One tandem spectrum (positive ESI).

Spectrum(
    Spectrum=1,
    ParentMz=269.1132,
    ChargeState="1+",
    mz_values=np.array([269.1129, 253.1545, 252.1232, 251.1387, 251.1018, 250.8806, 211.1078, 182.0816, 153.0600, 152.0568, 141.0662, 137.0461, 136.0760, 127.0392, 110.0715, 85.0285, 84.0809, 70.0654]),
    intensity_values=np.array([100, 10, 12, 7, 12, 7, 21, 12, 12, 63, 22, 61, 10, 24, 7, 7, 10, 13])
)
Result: Composition C12H17N2O5+; not identified further. RT 0.4 min.

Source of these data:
Sample origin: Homo sapiens
Instrument: Q Exactive
Study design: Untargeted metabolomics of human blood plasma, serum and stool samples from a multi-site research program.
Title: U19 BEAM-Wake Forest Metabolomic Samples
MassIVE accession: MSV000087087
